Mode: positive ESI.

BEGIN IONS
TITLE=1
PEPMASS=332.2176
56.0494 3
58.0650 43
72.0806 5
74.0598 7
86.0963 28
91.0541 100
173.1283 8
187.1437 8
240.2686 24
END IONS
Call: Ion C15H30N3O5+, likely [M+H]+ of C15H29N3O5; structure open. A better scan would help confirm this. Observed at 3.3 min. Collision energy 50.
Possible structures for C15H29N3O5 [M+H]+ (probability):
  Ile-Thr-Val, CCC(C)C(N)C(=O)NC(C(=O)NC(C(=O)O)C(C)C)C(C)O 0.45
  Leu-Thr-Val, CC(C)CC(N)C(=O)NC(C(=O)NC(C(=O)O)C(C)C)C(C)O 0.07
  not listed 0.48

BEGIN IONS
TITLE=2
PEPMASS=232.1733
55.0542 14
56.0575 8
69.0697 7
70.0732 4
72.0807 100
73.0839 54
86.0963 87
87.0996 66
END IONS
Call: [M+H]+ of C11H22N2O3; a weak lead is ValylIsoleucine, CCC(C)C(NC(=O)C(N)C(C)C)C(=O)O or something close to it. The selected precursor is its M+1 isotope peak. Observed at 3.2 min. Collision energy 50.

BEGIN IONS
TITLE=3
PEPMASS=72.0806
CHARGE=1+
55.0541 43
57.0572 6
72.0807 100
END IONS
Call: Ion formula C4H10N+; adduct and structure open. Observed at 3.3 min. Collision energy 50.

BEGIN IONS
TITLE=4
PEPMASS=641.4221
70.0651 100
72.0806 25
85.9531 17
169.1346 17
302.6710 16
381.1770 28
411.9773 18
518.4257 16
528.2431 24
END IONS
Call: Small ions: 72.0806 C4H10N+, 70.0651 C4H8N+. Often a marker: 70.0651 (proline immonium); isomers are possible. Observed at 3.3 min. Collision energy 50.

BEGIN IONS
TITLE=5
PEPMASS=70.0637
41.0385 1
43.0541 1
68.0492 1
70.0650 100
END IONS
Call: Ion formula probably C4H8N+. Observed at 3.3 min. Collision energy 50.

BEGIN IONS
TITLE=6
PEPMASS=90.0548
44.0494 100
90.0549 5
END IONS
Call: Ion C3H8NO2+, likely [M+H]+ of C3H7NO2; structure open. Observed at 3.2 min. Collision energy 50.
Possible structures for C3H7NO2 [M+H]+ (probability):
  Alanine, CC(N)C(=O)O 0.34
  Sarcosine, CNCC(=O)O 0.04
  beta-Alanine, NCCC(=O)O 0.04
  not listed 0.58

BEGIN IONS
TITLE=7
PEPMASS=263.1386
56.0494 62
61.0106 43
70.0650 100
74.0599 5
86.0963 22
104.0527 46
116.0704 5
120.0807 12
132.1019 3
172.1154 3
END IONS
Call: Ion formula probably C14H19N2O3+. May be an in-source fragment. The spectrum may be mixed. Observed at 3.3 min. Collision energy 50.

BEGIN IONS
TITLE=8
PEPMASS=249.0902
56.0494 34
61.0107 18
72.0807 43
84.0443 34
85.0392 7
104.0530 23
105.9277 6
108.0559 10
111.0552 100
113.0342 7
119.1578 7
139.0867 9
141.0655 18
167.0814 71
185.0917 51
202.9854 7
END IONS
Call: Fragment formulas: 185.0917 C8H13N2O3+, 167.0814 C8H11N2O2+, 111.0552 C5H7N2O+. Ion formula probably C9H17N2O4S+. Observed at 3.3 min. Collision energy 50.

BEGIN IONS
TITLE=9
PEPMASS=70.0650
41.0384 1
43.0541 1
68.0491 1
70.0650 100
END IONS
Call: Ion formula C4H8N+; adduct and structure open. May be an in-source fragment. Observed at 3.3 min. Collision energy 50.

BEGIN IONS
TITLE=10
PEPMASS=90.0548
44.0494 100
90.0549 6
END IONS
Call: Ion C3H8NO2+, likely [M+H]+ of C3H7NO2; structure open. A better scan would help confirm this. Observed at 3.3 min. Collision energy 50.
Possible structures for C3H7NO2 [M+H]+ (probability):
  Alanine, CC(N)C(=O)O 0.31
  Sarcosine, CNCC(=O)O 0.03
  beta-Alanine, NCCC(=O)O 0.03
  not listed 0.63

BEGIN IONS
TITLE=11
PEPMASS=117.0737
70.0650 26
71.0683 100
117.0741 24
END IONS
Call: Ion formula C5H10NO2+; adduct and structure open. The selected precursor is its M+1 isotope peak. Observed at 3.2 min. Collision energy 50.

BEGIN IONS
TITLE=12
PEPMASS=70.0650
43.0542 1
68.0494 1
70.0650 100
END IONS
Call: Ion formula C4H8N+; adduct and structure open. May be an in-source fragment. Observed at 3.2 min. Collision energy 50.

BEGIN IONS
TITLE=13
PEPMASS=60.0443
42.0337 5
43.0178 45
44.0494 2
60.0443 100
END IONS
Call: Ion formula C2H6NO+; adduct and structure open. May be an in-source fragment. Observed at 3.2 min. Collision energy 50.

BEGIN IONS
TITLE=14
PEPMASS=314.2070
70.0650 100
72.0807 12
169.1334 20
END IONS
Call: [M+H]+ of C15H27N3O4; a weak lead is Pro-Val-Val, CC(C)C(NC(=O)C(NC(=O)C1CCCN1)C(C)C)C(=O)O or something close to it. Observed at 3.2 min. Collision energy 50.
Possible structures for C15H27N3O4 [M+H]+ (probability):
  Pro-Val-Val, CC(C)C(NC(=O)C(NC(=O)C1CCCN1)C(C)C)C(=O)O 0.67
  not listed 0.33

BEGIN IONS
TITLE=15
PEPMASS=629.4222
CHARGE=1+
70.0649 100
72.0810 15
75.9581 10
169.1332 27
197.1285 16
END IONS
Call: Tentative formulas, best first: C30H57N6O8+ (88% of fragment height). Small ions: 169.1332 C9H17N2O+, 72.0810 C4H10N+, 70.0649 C4H8N+. Often a marker: 70.0649 (proline immonium); isomers are possible. Observed at 3.2 min. Collision energy 50.

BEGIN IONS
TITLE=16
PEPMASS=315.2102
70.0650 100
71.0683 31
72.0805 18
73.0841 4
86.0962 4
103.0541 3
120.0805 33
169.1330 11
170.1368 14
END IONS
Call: [M+H]+ of C15H27N3O4; a weak lead is Pro-Val-Val, CC(C)C(NC(=O)C(NC(=O)C1CCCN1)C(C)C)C(=O)O or something close to it. The selected precursor is its M+1 isotope peak. Observed at 3.2 min. Collision energy 50.

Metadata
Sample origin: Escherichia coli
MS platform: Thermo Orbitrap Exploris 240
Sample: time: 4 h; strain: clinical isolate; treatment: untreated growth control; material: culture supernatant
Title: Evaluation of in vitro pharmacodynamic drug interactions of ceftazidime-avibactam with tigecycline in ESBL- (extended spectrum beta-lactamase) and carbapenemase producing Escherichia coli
